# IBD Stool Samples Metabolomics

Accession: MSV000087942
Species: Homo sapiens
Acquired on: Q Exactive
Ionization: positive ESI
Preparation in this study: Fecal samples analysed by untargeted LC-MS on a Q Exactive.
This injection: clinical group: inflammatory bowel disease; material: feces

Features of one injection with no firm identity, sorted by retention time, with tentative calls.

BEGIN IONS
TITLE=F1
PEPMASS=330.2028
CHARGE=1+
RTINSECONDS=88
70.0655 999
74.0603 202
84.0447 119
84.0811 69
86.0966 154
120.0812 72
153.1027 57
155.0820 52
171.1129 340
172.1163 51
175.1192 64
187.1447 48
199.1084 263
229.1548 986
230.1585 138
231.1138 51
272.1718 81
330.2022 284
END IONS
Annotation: Ion C15H28N3O5+, likely [M+H]+ of C15H27N3O5; structure open. Class: Carboxylic acids and derivatives. Confidence 0.98.
Structure candidates for C15H27N3O5 [M+H]+, most likely first: 27% Thr-Pro-Ile, CCC(C)C(NC(=O)C1CCCN1C(=O)C(N)C(C)O)C(=O)O | 15% Thr-Pro-Leu, CC(C)CC(NC(=O)C1CCCN1C(=O)C(N)C(C)O)C(=O)O | 58% other
Assigned peaks: 70.0655 C4H8N+ | 74.0603 C3H8NO+ | 84.0447 C4H6NO+ | 84.0811 C5H10N+ | 86.0966 C5H12N+ | 120.0812 C8H10N+ | 153.1027 C8H13N2O+ | 155.0820 C7H11N2O2+ | 171.1129 C8H15N2O2+ | 187.1447 C9H19N2O2+ | 199.1084 C9H15N2O3+ | 229.1548 C11H21N2O3+ | 231.1138 C13H15N2O2+ loss of C2H13NO3 | 330.2022 precursor

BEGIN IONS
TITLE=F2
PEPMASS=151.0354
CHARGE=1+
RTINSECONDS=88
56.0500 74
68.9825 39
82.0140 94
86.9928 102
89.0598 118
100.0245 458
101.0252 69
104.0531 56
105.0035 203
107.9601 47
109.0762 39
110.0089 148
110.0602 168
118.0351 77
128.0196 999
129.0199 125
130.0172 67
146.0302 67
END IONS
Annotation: Likely magnesium adduct ion: MgC5H7N2O2+. Confidence 0.79.

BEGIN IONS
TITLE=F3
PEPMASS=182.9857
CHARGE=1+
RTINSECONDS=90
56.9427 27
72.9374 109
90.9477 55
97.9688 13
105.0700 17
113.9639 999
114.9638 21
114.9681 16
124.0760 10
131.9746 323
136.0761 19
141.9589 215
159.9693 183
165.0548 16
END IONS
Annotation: Likely inorganic or metal-containing ion. Confidence 0.80.

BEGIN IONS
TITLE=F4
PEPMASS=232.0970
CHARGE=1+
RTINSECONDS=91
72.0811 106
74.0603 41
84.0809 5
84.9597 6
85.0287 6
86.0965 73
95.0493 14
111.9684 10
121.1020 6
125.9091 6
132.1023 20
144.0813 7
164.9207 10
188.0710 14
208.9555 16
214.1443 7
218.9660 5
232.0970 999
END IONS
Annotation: Ion formula probably C13H14NO3+. This scan alone may not settle the call.

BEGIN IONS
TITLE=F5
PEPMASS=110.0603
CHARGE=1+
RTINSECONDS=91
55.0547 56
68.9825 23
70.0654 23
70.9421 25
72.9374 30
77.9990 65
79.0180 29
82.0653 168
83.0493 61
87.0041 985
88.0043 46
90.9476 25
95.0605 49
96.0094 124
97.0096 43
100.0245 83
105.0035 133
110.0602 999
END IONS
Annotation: Ion formula probably C6H8NO+. This scan alone may not settle the call. Much of the strong signal is not assigned to this ion.

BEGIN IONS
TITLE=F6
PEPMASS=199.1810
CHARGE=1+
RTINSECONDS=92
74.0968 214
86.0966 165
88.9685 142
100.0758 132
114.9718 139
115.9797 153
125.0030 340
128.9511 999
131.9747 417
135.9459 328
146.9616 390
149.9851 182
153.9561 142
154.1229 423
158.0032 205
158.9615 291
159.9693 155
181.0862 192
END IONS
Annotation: Ion formula probably C11H23N2O+. May be an in-source fragment. Much of the strong signal is not assigned to this ion.

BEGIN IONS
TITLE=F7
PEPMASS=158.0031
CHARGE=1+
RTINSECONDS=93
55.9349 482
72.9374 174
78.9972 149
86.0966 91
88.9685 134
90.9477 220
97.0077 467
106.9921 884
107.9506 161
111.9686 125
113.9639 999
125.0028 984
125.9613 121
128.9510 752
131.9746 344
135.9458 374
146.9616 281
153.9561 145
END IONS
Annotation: Likely inorganic or metal-containing ion. Confidence 0.80.

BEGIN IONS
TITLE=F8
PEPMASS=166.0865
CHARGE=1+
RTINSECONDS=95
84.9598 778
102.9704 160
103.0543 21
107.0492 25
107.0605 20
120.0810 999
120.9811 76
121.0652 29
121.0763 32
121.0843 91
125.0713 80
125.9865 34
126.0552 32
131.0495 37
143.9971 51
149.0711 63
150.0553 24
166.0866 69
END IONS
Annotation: [M+H]+ of C9H11NO2, probably Phenylalanine, NC(Cc1ccccc1)C(=O)O. Confidence 0.81.
Structure candidates for C9H11NO2 [M+H]+, most likely first: 81% Phenylalanine, NC(Cc1ccccc1)C(=O)O | 19% other
Assigned peaks: 120.0810 C8H10N+ phenylalanine immonium | 166.0866 precursor

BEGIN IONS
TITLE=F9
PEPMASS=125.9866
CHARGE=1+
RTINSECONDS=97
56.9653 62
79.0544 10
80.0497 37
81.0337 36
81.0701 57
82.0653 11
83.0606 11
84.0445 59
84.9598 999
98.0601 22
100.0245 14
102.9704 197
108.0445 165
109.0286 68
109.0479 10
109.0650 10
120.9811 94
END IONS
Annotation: Likely calcium adduct ion: CaC3H4NO2+. Confidence 0.65.

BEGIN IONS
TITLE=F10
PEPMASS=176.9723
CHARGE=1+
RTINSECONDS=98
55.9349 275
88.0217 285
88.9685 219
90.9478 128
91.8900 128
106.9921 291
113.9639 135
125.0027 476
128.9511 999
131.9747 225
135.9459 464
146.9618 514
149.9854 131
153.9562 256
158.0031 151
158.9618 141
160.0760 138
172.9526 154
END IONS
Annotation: Likely inorganic or metal-containing ion. Confidence 0.80.

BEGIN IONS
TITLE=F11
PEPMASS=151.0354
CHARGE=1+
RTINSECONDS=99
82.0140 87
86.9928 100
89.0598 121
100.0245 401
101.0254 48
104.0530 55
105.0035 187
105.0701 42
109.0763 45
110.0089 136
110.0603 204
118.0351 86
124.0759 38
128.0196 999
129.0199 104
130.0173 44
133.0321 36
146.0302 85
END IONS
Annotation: Likely magnesium adduct ion: MgC5H7N2O2+. This scan alone may not settle the call. Confidence 0.77.

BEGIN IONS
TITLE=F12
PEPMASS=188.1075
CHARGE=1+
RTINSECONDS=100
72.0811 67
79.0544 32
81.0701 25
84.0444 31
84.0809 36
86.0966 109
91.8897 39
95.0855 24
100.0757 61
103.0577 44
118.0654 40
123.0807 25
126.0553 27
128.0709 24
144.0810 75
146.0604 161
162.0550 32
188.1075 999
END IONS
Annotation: Ion C12H14NO+, likely [M+H]+ of C12H13NO; structure open. This scan alone may not settle the call. Confidence 0.70.
Assigned peaks: 72.0811 C4H10N+ | 79.0544 C6H7+ | 81.0701 C6H9+ | 84.0444 C4H6NO+ | 84.0809 C5H10N+ | 95.0855 C7H11+ loss of C5H3NO | 100.0757 C5H10NO+ loss of C7H4 | 118.0654 C8H8N+ loss of C4H6O | 123.0807 C8H11O+ loss of C4H3N | 144.0810 C10H10N+ loss of C2H4O | 146.0604 C9H8NO+ loss of C3H6 | 188.1075 precursor

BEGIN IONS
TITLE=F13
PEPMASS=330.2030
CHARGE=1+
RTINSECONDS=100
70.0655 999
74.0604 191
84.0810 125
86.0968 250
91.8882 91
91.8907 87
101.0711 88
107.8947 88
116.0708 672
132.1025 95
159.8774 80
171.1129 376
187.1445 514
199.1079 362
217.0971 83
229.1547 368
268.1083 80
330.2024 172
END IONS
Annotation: Ion C15H28N3O5+, likely [M+H]+ of C15H27N3O5; structure open. Class: Carboxylic acids and derivatives. Confidence 0.95.
Structure candidates for C15H27N3O5 [M+H]+, most likely first: 18% Thr-Ile-Pro, CCC(C)C(NC(=O)C(N)C(C)O)C(=O)N1CCCC1C(=O)O | 4% Thr-Pro-Ile, CCC(C)C(NC(=O)C1CCCN1C(=O)C(N)C(C)O)C(=O)O | 78% other
Assigned peaks: 70.0655 C4H8N+ | 74.0604 C3H8NO+ | 84.0810 C5H10N+ | 86.0968 C5H12N+ | 101.0711 C4H9N2O+ | 116.0708 C5H10NO2+ | 132.1025 C6H14NO2+ | 171.1129 C8H15N2O2+ | 187.1445 C9H19N2O2+ | 199.1079 C9H15N2O3+ | 217.0971 C12H13N2O2+ | 229.1547 C11H21N2O3+ | 330.2024 precursor

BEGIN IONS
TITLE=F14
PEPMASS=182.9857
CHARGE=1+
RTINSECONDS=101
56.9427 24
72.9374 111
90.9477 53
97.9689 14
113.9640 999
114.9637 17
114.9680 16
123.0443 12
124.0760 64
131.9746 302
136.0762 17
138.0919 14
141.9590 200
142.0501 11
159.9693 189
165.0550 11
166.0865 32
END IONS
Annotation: Likely inorganic or metal-containing ion. Confidence 0.80.

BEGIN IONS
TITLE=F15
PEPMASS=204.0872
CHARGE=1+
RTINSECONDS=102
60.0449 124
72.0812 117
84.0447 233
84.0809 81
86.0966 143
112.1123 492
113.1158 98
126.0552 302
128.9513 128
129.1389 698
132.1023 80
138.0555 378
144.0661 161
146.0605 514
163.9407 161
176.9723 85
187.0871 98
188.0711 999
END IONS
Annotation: Ion formula probably C8H14NO5+. This scan alone may not settle the call. Much of the strong signal is not assigned to this ion.
